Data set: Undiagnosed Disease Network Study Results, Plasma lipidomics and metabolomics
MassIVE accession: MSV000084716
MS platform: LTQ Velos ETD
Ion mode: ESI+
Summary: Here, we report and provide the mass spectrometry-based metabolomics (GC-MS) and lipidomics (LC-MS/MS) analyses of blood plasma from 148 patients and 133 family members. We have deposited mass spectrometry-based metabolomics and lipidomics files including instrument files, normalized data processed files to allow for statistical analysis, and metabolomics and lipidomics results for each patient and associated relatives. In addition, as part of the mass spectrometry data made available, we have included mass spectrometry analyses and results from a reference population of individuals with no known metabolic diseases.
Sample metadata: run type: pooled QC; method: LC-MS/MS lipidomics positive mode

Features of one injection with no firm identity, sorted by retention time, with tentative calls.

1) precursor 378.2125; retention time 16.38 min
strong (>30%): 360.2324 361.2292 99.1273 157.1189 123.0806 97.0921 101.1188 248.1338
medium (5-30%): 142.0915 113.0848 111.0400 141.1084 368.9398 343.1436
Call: Ion formula probably C17H32NO8+. This scan alone may not settle the call.

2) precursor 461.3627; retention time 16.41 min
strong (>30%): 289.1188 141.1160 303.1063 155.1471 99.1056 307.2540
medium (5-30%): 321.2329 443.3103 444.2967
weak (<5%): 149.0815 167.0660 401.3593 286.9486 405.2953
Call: Ion formula probably C29H49O4+. This scan alone may not settle the call. Much of the strong signal is not assigned to this ion.

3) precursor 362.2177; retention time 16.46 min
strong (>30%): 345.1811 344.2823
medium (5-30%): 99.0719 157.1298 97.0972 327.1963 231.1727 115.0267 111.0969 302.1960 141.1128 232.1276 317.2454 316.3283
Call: Ion formula probably C17H32NO7+. This scan alone may not settle the call.

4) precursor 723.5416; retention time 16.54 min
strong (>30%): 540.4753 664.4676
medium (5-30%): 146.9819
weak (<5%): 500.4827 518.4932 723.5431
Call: Main product ions: 664.4676 C36H68NNaO6P+, 146.9819 C2H5NaO4P+. Tentatively the lipid SM 34:2;O2 (C39H77N2O6P, [M+Na]+).

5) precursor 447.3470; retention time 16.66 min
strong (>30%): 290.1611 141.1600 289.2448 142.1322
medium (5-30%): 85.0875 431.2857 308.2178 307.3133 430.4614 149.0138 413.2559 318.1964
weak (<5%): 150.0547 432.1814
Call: Ion formula probably C28H47O4+. This scan alone may not settle the call. Much of the strong signal is not assigned to this ion.

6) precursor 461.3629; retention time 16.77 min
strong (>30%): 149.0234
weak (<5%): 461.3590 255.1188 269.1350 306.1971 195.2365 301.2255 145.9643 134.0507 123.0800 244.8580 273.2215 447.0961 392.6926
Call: Likely formula C29H48O4 ([M+H]+, ion C29H49O4+). This scan alone may not settle the call.
Possible structures for C29H48O4 [M+H]+ (probability): 1-O-decyl 2-O-undecyl benzene-1,2-dicarboxylate, CCCCCCCCCCCOC(=O)c1ccccc1C(=O)OCCCCCCCCCC: 0.21; 2-henicosoxycarbonylbenzoic acid, CCCCCCCCCCCCCCCCCCCCCOC(=O)c1ccccc1C(=O)O: 0.10; not listed: 0.69

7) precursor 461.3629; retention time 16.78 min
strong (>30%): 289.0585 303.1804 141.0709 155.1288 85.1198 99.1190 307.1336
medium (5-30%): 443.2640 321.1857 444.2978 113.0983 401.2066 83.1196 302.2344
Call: The ion is C29H49O4+. This scan alone may not settle the call. Much of the strong signal is not assigned to this ion.

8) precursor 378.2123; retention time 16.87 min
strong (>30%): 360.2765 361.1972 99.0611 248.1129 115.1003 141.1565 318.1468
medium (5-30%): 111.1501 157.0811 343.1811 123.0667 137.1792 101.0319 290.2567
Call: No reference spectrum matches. No confident formula. Small ions: 123.0667 C5H7N4+.

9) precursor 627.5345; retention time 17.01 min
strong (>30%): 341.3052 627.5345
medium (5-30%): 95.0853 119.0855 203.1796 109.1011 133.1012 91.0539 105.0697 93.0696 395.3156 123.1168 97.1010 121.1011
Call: Assigned ions: 341.3052 C21H41O3+, 119.0855 C9H11+, 95.0853 C7H11+. Ion formula probably C41H71O4+.

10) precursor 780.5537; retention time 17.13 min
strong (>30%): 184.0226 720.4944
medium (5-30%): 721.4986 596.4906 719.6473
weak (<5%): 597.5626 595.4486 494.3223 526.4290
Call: Ion formula probably C44H79NO8P+. This scan alone may not settle the call.

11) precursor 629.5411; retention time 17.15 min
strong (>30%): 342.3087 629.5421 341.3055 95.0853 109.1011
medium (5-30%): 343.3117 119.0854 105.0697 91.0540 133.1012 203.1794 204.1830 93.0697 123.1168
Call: Ion formula probably C41H71O4+. What was isolated is the M+2 isotope of that ion.

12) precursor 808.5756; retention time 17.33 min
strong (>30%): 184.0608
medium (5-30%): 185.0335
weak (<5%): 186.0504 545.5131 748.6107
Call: Tentatively the lipid PC 38:6 (C46H80NO8P, [M+H]+). What was isolated is the M+2 isotope of that ion.

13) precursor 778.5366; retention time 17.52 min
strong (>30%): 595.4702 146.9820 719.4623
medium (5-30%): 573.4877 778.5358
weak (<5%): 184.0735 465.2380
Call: Fragments: 719.4623 C39H69NaO8P+, 573.4877 C37H65O4+, 146.9820 C2H5NaO4P+. Ion formula probably C42H78NNaO8P+.

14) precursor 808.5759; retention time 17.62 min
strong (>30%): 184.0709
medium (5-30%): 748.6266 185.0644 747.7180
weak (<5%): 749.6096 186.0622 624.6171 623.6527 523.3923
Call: Ion formula probably C46H81NO8P+. What was isolated is the M+2 isotope of that ion.

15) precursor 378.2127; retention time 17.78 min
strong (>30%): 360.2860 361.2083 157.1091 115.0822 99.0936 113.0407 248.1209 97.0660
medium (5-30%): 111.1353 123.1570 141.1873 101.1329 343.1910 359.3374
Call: Ion formula probably C17H32NO8+. This scan alone may not settle the call.

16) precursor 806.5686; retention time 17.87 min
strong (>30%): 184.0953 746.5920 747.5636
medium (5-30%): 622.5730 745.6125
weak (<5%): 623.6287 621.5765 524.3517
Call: Ion formula probably C46H81NO8P+.

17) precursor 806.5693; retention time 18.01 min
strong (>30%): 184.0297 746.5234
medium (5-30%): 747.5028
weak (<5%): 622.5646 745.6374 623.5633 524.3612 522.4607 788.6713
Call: Ion formula probably C46H81NO8P+. This scan alone may not settle the call.

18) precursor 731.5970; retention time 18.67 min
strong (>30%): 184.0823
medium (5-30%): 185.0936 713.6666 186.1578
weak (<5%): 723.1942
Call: Ion formula probably C41H82N2O6P+. What was isolated is the M+2 isotope of that ion.

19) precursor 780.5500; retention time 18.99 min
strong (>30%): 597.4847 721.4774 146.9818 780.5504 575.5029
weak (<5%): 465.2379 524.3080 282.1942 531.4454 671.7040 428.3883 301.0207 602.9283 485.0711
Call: Fragments: 721.4774 C39H71NaO8P+, 146.9818 C2H5NaO4P+. Likely formula C42H80NO8P ([M+Na]+, ion C42H80NNaO8P+). Class: Glycerophospholipids.

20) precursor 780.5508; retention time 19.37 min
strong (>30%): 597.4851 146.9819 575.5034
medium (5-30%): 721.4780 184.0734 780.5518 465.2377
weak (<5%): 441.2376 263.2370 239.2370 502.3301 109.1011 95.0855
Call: Likely formula C42H80NO8P ([M+Na]+, ion C42H80NNaO8P+).

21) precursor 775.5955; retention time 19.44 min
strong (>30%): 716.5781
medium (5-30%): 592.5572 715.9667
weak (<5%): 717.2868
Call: Ion formula probably C42H84N2O8P+.

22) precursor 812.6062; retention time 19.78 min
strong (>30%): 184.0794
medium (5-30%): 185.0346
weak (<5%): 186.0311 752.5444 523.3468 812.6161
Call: Ion formula probably C46H85NO8P+. What was isolated is the M+2 isotope of that ion.

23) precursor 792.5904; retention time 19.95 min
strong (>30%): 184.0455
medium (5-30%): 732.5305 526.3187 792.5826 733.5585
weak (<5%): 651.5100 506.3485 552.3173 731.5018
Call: Ion formula probably C46H83NO7P+. This scan alone may not settle the call.

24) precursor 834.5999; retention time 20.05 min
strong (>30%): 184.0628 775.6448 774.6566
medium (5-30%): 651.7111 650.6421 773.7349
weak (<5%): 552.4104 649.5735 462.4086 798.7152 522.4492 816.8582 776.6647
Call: The ion is C48H85NO8P+. This scan alone may not settle the call. Much of the strong signal is not assigned to this ion.

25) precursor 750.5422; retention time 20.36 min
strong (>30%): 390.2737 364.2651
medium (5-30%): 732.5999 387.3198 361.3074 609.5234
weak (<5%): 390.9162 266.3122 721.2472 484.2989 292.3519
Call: The ion is C43H77NO7P+. This scan alone may not settle the call.

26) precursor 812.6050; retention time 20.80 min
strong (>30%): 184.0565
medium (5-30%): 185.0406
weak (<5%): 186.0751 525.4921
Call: Ion formula probably C46H85NO8P+. What was isolated is the M+2 isotope of that ion.

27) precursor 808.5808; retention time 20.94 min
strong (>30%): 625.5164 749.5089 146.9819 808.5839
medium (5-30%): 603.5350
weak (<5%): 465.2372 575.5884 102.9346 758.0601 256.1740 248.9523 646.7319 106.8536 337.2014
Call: Fragment formulas: 749.5089 C41H75NaO8P+, 603.5350 C39H71O4+, 146.9819 C2H5NaO4P+. Ion formula probably C44H84NNaO8P+. Class: Glycerophospholipids.

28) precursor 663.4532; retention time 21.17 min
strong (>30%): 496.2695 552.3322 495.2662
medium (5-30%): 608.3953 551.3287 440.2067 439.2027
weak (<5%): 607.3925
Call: Main product ions: 551.3287 C34H48O4P+, 495.2662 C30H40O4P+, 439.2027 C26H32O4P+. [M+H]+ of C42H63O4P, probably Tris(2,4-di-tert-butylphenyl)phosphate, CC(C)(C)c1ccc(OP(=O)(Oc2ccc(C(C)(C)C)cc2C(C)(C)C)Oc2ccc(C(C)(C)C)cc2C(C)(C)C)c(C(C)(C)C)c1.

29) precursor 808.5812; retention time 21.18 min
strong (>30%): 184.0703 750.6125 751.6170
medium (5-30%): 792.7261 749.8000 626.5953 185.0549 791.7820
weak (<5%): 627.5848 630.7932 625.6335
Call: Ion formula probably C44H84NNaO8P+. Much of the strong signal is not assigned to this ion.
